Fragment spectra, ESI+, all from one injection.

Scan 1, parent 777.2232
207.0647 (90%) "C11H11O4+"; 208.0686 (14%); 225.0756 (8%) "C11H13O5+"; 351.1074 (11%) "C17H19O8+"; 363.0592 (7%); 369.1190 (12%) "C17H21O9+"; 553.1531 (100%); 554.1574 (24%); 569.1162 (10%); 777.2205 (10%) "C34H42NaO19+ precursor"
-> Tentatively COc1cc(C=CC(=O)OC2OC(COC3OC(CO)C(O)C(O)C3O)C(OC(=O)C=Cc3cc(OC)c(O)c(OC)c3)C(O)C2O)cc(OC)c1O or a related isomer (C34H42O19, [M+Na]+). Likely class: Cinnamic acids and derivatives. Eluted at 252 s.
Ranked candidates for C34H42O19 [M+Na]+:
  21% 1,2-Disinapoylgentiobiose, COc1cc(C=CC(=O)OC2OC(COC3OC(CO)C(O)C(O)C3O)C(O)C(O)C2OC(=O)C=Cc2cc(OC)c(O)c(OC)c2)cc(OC)c1O
  7% Sibiricose A4, COc1cc(C=CC(=O)OC2C(CO)OC(OC3(CO)OC(CO)C(O)C3OC(=O)C=Cc3cc(OC)c(O)c(OC)c3)C(O)C2O)cc(OC)c1O
  6% COc1cc(C=CC(=O)OCC2OC(OCC3OC(OC(=O)C=Cc4cc(OC)c(O)c(OC)c4)C(O)C(O)C3O)C(O)C(O)C2O)cc(OC)c1O
  4% COc1cc(C=CC(=O)OC2OC(COC3OC(CO)C(O)C(O)C3O)C(OC(=O)C=Cc3cc(OC)c(O)c(OC)c3)C(O)C2O)cc(OC)c1O
  4% 3',6-Disinapoylsucrose, COc1cc(C=CC(=O)OCC2OC(OC3(CO)OC(CO)C(O)C3OC(=O)C=Cc3cc(OC)c(O)c(OC)c3)C(O)C(O)C2O)cc(OC)c1O
  58% other

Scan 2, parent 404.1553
119.0489 (4%) "C8H7O+"; 147.0442 (10%) "C9H7O2+"; 175.0379 (30%) "C10H7O3+"; 176.0409 (4%); 192.0417 (7%); 207.0642 (100%) "C11H11O4+"; 208.0689 (11%); 225.0751 (9%) "C11H13O5+"; 281.0306 (7%); 299.0435 (23%)
-> Tentatively Sinapic acid O-glucoside, COc1cc(C=CC(=O)O)cc(OC)c1OC1OC(CO)C(O)C(O)C1O or a related isomer (C17H22O10, [M+NH4]+). Likely class: Organooxygen compounds. Eluted at 194 s.
Ranked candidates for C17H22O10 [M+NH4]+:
  44% Sinapic acid O-glucoside, COc1cc(C=CC(=O)O)cc(OC)c1OC1OC(CO)C(O)C(O)C1O
  40% Sinapoylhexoside, COc1cc(C=CC(=O)OC2OC(CO)C(O)C(O)C2O)cc(OC)c1O
  16% other

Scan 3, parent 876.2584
175.0381 (3%); 207.0647 (100%) "C11H11O4+"; 208.0678 (13%); 225.0757 (26%) "C11H13O5+"; 226.0809 (4%); 351.1077 (22%) "C17H19O8+"; 352.1117 (5%); 369.1186 (38%) "C17H21O9+"; 370.1201 (5%); 531.1699 (11%)
-> Tentative composition C37H50NO21S+. Eluted at 208 s.

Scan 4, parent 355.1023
135.0434 (14%) "C8H7O2+"; 145.0298 (15%); 163.0388 (100%) "C9H7O3+ caffeoyl acylium"; 164.0434 (13%); 175.0389 (5%) "C10H7O3+"; 207.0619 (6%)
-> [M+H]+ of C16H18O9, probably Chlorogenic Acid, O=C(C=Cc1ccc(O)c(O)c1)OC1CC(O)(C(=O)O)CC(O)C1O. Likely class: Cinnamic acids and derivatives. Eluted at 142 s.
Ranked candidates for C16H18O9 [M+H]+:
  87% Chlorogenic Acid, O=C(C=Cc1ccc(O)c(O)c1)OC1CC(O)(C(=O)O)CC(O)C1O
  4% Cryptochlorogenic acid, O=C(C=Cc1ccc(O)c(O)c1)OC1C(O)CC(O)(C(=O)O)CC1O
  9% other

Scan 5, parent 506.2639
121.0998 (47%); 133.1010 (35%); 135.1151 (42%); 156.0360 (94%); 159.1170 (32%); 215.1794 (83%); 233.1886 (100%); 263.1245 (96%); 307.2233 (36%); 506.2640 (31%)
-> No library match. Formula: undetermined. Low-mass fragments fit 159.1170 C12H15+, 133.1010 C10H13+. Eluted at 375 s.

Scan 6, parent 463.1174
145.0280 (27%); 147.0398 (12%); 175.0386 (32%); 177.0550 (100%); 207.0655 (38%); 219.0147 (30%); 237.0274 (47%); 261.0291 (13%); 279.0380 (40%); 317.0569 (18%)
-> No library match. Ranked ion formulas (unconfirmed): C21H23N2O8S+ (91% of fragment height). Eluted at 218 s.

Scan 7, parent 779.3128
140.0694 (20%) "C5H8N4O+•"; 148.0756 (16%) "C9H10NO+"; 287.1384 (100%) "C16H19N2O3+"; 288.1415 (22%); 432.1920 (34%) "C25H26N3O4+"; 433.1956 (22%) "C22H29N2O7+"; 573.2719 (34%); 574.2742 (15%); 735.3228 (14%) "C38H47N4O11+ (CO2 lost)"; 761.3043 (12%) "C39H45N4O12+ (H2O lost)"
-> Tentative composition C39H47N4O13+. Likely class: Tetrapyrroles and derivatives. Eluted at 277 s.

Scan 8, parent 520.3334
89.0600 (47%) "C4H9O2+"; 133.0862 (78%) "C6H13O3+"; 147.0804 (21%) "C10H11O+"; 161.0222 (37%) "C9H5O3+"; 177.0564 (33%) "C13H7N+•"; 177.1106 (38%); 193.0481 (100%); 194.0503 (44%); 207.0674 (21%)
-> Tentative composition C22H50NO12+. Likely class: Organooxygen compounds. Eluted at 224 s.

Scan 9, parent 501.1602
85.0288 (2%); 117.0333 (2%); 127.0388 (3%); 145.0279 (18%) "C9H5O2+"; 146.0314 (2%); 149.0589 (2%); 177.0543 (100%) "C10H9O3+"; 178.0572 (12%); 195.0650 (5%) "C10H11O4+"; 321.0969 (2%)
-> Likely formula C22H30O14 ([M+H-H2O]+, ion C22H29O13+). Likely class: Cinnamic acids and derivatives. Eluted at 256 s.
Ranked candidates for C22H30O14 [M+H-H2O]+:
  8% Sibiricose A5, COc1cc(C=CC(=O)OC2C(O)C(CO)OC2(CO)OC2OC(CO)C(O)C(O)C2O)ccc1O
  6% Arillatose B, COc1cc(C=CC(=O)OCC2OC(OC3(CO)OC(CO)C(O)C3O)C(O)C(O)C2O)ccc1O
  86% other

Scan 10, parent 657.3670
175.0405 (3%); 177.0519 (6%); 207.0660 (12%) "C11H11O4+"; 287.0587 (4%); 325.1117 (4%); 657.3644 (100%) "C28H58NaO15+ precursor"
-> [M+Na]+ of C28H58O15; best candidate, uncertain: HO-PEG14-OH, OCCOCCOCCOCCOCCOCCOCCOCCOCCOCCOCCOCCOCCOCCO. Likely class: Organooxygen compounds. Another ion of the same compound would help confirm this. Eluted at 240 s.

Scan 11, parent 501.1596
145.0294 (15%); 177.0542 (100%) "C10H9O3+"; 178.0568 (19%); 192.0485 (7%); 195.0646 (6%) "C10H11O4+"; 207.0613 (5%); 339.1023 (4%); 499.1684 (3%)
-> Tentative composition C20H30NaO13+. A better scan would help confirm this. Eluted at 219 s.

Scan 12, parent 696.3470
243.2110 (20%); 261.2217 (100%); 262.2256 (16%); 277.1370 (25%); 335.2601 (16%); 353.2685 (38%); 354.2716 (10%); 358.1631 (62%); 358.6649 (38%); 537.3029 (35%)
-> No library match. Formula: undetermined. Eluted at 388 s.

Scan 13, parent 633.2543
140.0732 (7%); 148.0741 (10%) "C7H8N4+•"; 243.1104 (13%) "C11H17NO5+•"; 285.1237 (100%) "C16H17N2O3+"; 286.1275 (14%); 287.1367 (10%); 301.1183 (27%) "C16H17N2O4+"; 302.1151 (7%); 303.1353 (42%) "C19H17N3O+•"; 304.1318 (5%) "C20H18NO2+"
-> Likely formula C33H36N4O9 ([M+H]+, ion C33H37N4O9+). Likely class: Tetrapyrroles and derivatives. Eluted at 263 s.

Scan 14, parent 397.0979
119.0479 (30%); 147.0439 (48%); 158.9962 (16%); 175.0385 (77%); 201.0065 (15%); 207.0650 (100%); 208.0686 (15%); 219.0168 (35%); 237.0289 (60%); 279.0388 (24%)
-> Reads as metal adduct ion. Eluted at 251 s.

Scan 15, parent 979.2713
207.0647 (100%) "C11H11O4+"; 208.0680 (15%); 287.0551 (46%) "C15H11O6+"; 288.0585 (7%); 351.1075 (29%) "C17H19O8+"; 352.1110 (5%); 369.1181 (68%) "C17H21O9+"; 370.1217 (12%); 449.1080 (24%) "C21H21O11+"; 450.1116 (4%)
-> Tentatively COc1cc(C=CC(=O)OC2C(OC3C(Oc4c(-c5ccc(O)cc5)oc5cc(OC6OC(CO)C(O)C(O)C6O)cc(O)c5c4=O)OC(CO)C(O)C3O)OC(CO)C(O)C2O)cc(OC)c1O or a related isomer (C44H50O25, [M+H]+). Likely class: Flavonoids. Eluted at 199 s.
Ranked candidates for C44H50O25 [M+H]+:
  11% COc1cc(C=CC(=O)OC2C(OC3C(Oc4c(-c5ccc(O)cc5)oc5cc(OC6OC(CO)C(O)C(O)C6O)cc(O)c5c4=O)OC(CO)C(O)C3O)OC(CO)C(O)C2O)cc(OC)c1O
  10% COc1cc(C=CC(=O)OC2C(Oc3c(-c4ccc(O)cc4)oc4cc(OC5OC(CO)C(O)C(O)C5OC5OC(CO)C(O)C(O)C5O)cc(O)c4c3=O)OC(CO)C(O)C2O)cc(OC)c1O
  4% COc1cc(C=CC(=O)OCC2OC(OC3C(Oc4c(-c5ccc(O)cc5)oc5cc(OC6OC(CO)C(O)C(O)C6O)cc(O)c5c4=O)OC(CO)C(O)C3O)C(O)C(O)C2O)cc(OC)c1O
  75% other

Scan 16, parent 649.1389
127.0389 (6%) "C6H7O3+"; 163.0390 (100%) "C9H7O3+"; 164.0428 (8%); 181.0472 (12%) "C7H10NaO4+"; 307.0806 (13%) "C15H15O7+"; 325.0853 (16%) "C22H13O3+"; 337.1059 (15%); 347.0950 (18%); 487.0845 (21%) "C21H20NaO12+"; 649.1387 (37%) "C27H30NaO17+ precursor"
-> Tentatively q-Gal-glu, O=c1c(OC2OC(CO)C(O)C(O)C2O)c(-c2ccc(O)c(O)c2)oc2cc(OC3OC(CO)C(O)C(O)C3O)cc(O)c12 or a related isomer (C27H30O17, [M+Na]+). Likely class: Flavonoids. A better scan would help confirm this. Eluted at 212 s.

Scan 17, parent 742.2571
177.0549 (100%) "C10H9O3+"; 178.0602 (7%); 195.0637 (10%); 199.0387 (5%) "C12H7O3+"; 207.0660 (12%) "C11H11O4+"; 321.1021 (8%) "C9H21O12+"; 339.1089 (17%) "C19H17NO5+•"; 340.1180 (5%) "C19H18NO5+"; 523.1414 (64%) "C24H27O13+"
-> Tentatively COc1cc(C=CC(=O)OC2OC(COC3OC(COC(=O)C=Cc4cc(OC)c(O)c(OC)c4)C(O)C(O)C3O)C(O)C(O)C2O)ccc1O or a related isomer (C33H40O18, [M+NH4]+). Eluted at 266 s.

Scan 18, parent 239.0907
91.0545 (23%) "C7H7+"; 119.0487 (60%) "C8H7O+"; 136.0509 (14%) "C8H8O2+•"; 147.0434 (100%) "C9H7O2+ (C3H8O3 lost)"; 149.0216 (22%); 157.0401 (18%); 175.0386 (81%) "C10H7O3+ (C2H8O2 lost)"; 179.0692 (24%) "C10H11O3+ (C2H4O2 lost)"; 192.0416 (29%) "C10H8O4+•"; 207.0635 (24%)
-> [M+H]+ of C12H14O5; best candidate, uncertain: Methyl sinapate, COC(=O)C=Cc1cc(OC)c(O)c(OC)c1. Likely class: Cinnamic acids and derivatives. Eluted at 283 s.
Ranked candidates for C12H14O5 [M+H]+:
  57% Methyl sinapate, COC(=O)C=Cc1cc(OC)c(O)c(OC)c1
  10% methyl 5-hydroxy-4-methoxy-2-(1-methoxyethenyl)benzoate, C=C(OC)c1cc(OC)c(O)cc1C(=O)OC
  33% other

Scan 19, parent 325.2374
81.0705 (54%) "C6H9+"; 93.0703 (78%) "C7H9+"; 95.0866 (57%); 107.0854 (76%) "C8H11+"; 121.1010 (82%) "C9H13+"; 131.0852 (63%) "C10H11+"; 135.1169 (100%) "C10H15+"; 145.1012 (60%) "C11H13+"; 149.1327 (53%) "C11H17+"; 215.1796 (66%) "C16H23+"
-> Probably MG 16:3, C19H32O4, as [M+H]+. Eluted at 374 s.

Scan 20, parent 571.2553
265.1346 (29%) "C17H17N2O+"; 369.1794 (18%) "C21H25N2O4+"; 386.1830 (45%) "C21H26N2O5+•"; 387.1939 (44%) "C26H27O3+"; 416.1593 (21%) "C24H22N3O4+"; 430.1766 (76%) "C25H24N3O4+"; 431.1825 (100%); 432.1892 (35%) "C25H26N3O4+"; 433.1932 (16%); 571.2546 (27%) "C32H35N4O6+ precursor"
-> Tentative composition C32H35N4O6+. Likely class: Tetrapyrroles and derivatives. Eluted at 319 s.

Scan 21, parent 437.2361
106.0292 (3%); 124.0384 (5%); 125.0605 (1%); 150.9949 (1%); 151.0385 (35%) "C8H7O3+"; 152.0427 (2%); 169.0475 (1%); 250.0681 (1%); 268.0832 (2%); 437.2354 (100%) "C18H38NaO10+ precursor"
-> [M+Na]+ of C18H38O10; best candidate, uncertain: Nonaethylene glycol, OCCOCCOCCOCCOCCOCCOCCOCCOCCO. Another ion of the same compound would help confirm this. Eluted at 210 s.

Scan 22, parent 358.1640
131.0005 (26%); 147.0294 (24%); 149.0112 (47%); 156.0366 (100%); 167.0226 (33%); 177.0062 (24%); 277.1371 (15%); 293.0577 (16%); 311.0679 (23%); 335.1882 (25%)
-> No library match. Formula: undetermined. Eluted at 382 s.

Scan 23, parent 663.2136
127.0381 (4%) "C6H7O3+"; 145.0276 (6%) "C9H5O2+"; 177.0542 (100%) "C10H9O3+"; 178.0580 (12%); 195.0650 (10%) "C10H11O4+"; 207.0659 (2%); 321.0955 (8%) "C16H17O7+"; 339.1065 (11%) "C16H19O8+"; 340.1120 (2%); 622.0333 (2%)
-> Tentatively COc1cc(C=CC(=O)OCC2OC(OC3(CO)OC(CO)C(O)C3O)C(O)C(O)C2OC2OC(CO)C(O)C(O)C2O)ccc1O or a related isomer (C28H40O19, [M+H-H2O]+). Eluted at 218 s.

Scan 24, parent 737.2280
127.0384 (3%); 147.0447 (4%) "C9H7O2+"; 175.0381 (20%) "C10H7O3+"; 176.0435 (5%); 207.0652 (100%) "C11H11O4+"; 208.0677 (12%); 277.0688 (3%); 311.1375 (7%); 351.1054 (6%) "C17H19O8+"; 369.1198 (3%)
-> Likely formula C34H42O19 ([M+H-H2O]+, ion C34H41O18+). Likely class: Cinnamic acids and derivatives. Eluted at 235 s.
Ranked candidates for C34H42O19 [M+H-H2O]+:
  6% 1,2-Disinapoylgentiobiose, COc1cc(C=CC(=O)OC2OC(COC3OC(CO)C(O)C(O)C3O)C(O)C(O)C2OC(=O)C=Cc2cc(OC)c(O)c(OC)c2)cc(OC)c1O
  6% 3',6-Disinapoylsucrose, COc1cc(C=CC(=O)OCC2OC(OC3(CO)OC(CO)C(O)C3OC(=O)C=Cc3cc(OC)c(O)c(OC)c3)C(O)C(O)C2O)cc(OC)c1O
  3% COc1cc(C=CC(=O)OCC2OC(CO)(OC3OC(CO)C(O)C(OC(=O)C=Cc4cc(OC)c(O)c(OC)c4)C3O)C(O)C2O)cc(OC)c1O
  85% other

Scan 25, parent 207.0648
91.0544 (71%) "C7H7+ benzyl/tropylium"; 118.0413 (42%) "C8H6O+•"; 119.0485 (77%) "C8H7O+ (C3H4O3 lost)"; 121.0280 (29%) "C7H5O2+ (C4H6O2 lost)"; 132.0200 (31%); 135.0434 (34%) "C8H7O2+ (C3H4O2 lost)"; 147.0429 (82%) "C9H7O2+ coumaroyl acylium"; 149.0232 (100%) "C8H5O3+ (C3H6O lost)"; 164.0461 (28%) "C9H8O3+•"; 192.0420 (41%) "C10H8O4+•"
-> [M+H-H2O]+ of C11H12O5, probably Sinapic acid, COc1cc(C=CC(=O)O)cc(OC)c1O. Likely class: Cinnamic acids and derivatives. Eluted at 188 s.
Ranked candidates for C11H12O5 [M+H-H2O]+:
  82% Sinapic acid, COc1cc(C=CC(=O)O)cc(OC)c1O
  18% other

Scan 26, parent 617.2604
140.0699 (40%) "C7H10NO2+"; 148.0752 (34%) "C9H10NO+"; 287.1385 (100%) "C16H19N2O3+"; 288.1431 (21%); 432.1923 (47%) "C25H26N3O4+"; 433.1983 (39%); 458.1711 (26%) "C26H24N3O5+"; 459.1778 (33%); 540.0062 (25%); 599.2476 (21%) "C33H35N4O7+ (H2O lost)"
-> Likely formula C33H36N4O8 ([M+H]+, ion C33H37N4O8+). Likely class: Tetrapyrroles and derivatives. Eluted at 294 s.

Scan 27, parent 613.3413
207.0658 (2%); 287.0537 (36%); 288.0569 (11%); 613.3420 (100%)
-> Tentative composition C26H54NaO14+. Another ion of the same compound would help confirm this. Eluted at 234 s.

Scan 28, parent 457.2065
107.0873 (8%); 121.1019 (8%) "C9H13+"; 133.1005 (99%) "C10H13+"; 134.1036 (9%); 135.0805 (12%) "C9H11O+"; 137.0957 (100%) "C9H13O+"; 138.0989 (9%); 149.1306 (21%); 173.1327 (12%) "C13H17+"; 191.1420 (46%) "C13H19O+"
-> Likely formula C22H32O10 ([M+H]+, ion C22H33O10+). A better scan would help confirm this. Eluted at 254 s.
Ranked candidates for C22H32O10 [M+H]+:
  14% CC1=CC(=O)CC(C)(C)C1C=CC(C)OC1OC(COC(=O)CC(=O)O)C(O)C(O)C1O (in silico)
  86% other

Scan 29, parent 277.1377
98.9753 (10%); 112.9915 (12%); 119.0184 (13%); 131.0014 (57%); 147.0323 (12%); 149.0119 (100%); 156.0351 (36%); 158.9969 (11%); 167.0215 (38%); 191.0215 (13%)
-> Likely calcium adduct ion: CaC11H27NO2S+. Eluted at 407 s.

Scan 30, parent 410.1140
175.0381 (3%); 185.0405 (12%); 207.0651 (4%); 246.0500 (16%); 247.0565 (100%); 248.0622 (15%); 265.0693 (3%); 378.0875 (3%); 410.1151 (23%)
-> Likely formula C17H22O10 ([M+Na]+, ion C17H22NaO10+). The selected precursor is its M+1 isotope peak. Eluted at 194 s.

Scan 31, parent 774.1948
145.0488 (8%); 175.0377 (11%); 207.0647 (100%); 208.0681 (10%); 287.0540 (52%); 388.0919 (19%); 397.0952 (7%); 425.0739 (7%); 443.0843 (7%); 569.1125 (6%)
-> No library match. Formula: undetermined. Eluted at 234 s.

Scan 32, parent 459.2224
109.1012 (55%) "C8H13+"; 133.0995 (21%); 135.1160 (100%) "C10H15+"; 136.1199 (16%); 137.0951 (24%) "C9H13O+"; 149.1311 (17%); 151.1493 (23%); 175.1472 (53%) "C13H19+"; 193.1584 (91%) "C13H21O+"; 211.1689 (53%) "C13H23O2+"
-> Tentatively CC1=CC(=O)CC(C)(C)C1CCC(C)OC1OC(COC(=O)CC(=O)O)C(O)C(O)C1O or a related isomer (C22H34O10, [M+H]+). Likely class: Fatty Acyls. Eluted at 259 s.
Ranked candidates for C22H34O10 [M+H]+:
  67% CC1=CC(=O)CC(C)(C)C1CCC(C)OC1OC(COC(=O)CC(=O)O)C(O)C(O)C1O
  33% other

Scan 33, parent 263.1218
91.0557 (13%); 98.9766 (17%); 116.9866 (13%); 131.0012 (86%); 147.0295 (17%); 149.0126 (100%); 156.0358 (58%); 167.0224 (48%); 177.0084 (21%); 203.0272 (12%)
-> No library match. Formula: undetermined. Eluted at 374 s.

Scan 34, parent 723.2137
127.0378 (3%); 175.0380 (10%) "C10H7O3+"; 193.0487 (28%) "C10H9O4+"; 194.0515 (4%); 207.0646 (100%) "C11H11O4+"; 208.0688 (12%); 225.0741 (3%); 351.1064 (8%) "C17H19O8+"; 369.1193 (8%) "C17H21O9+"; 370.1242 (3%)
-> Tentative composition C33H39O18+. Likely class: Cinnamic acids and derivatives. Eluted at 255 s.

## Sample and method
Source given for the study: food metagenome
Mass spectrometer: maXis
Preparation in this study: Food samples extracted following Global FoodOmics protocol; analysed by untargeted LC-MS/MS on a maXis qTOF instrument; injection volume and dilution vary.
Material: Cut N Clean Greens Kale
Method: dilution 1x
Project: GFOP - subsets - Qemistree
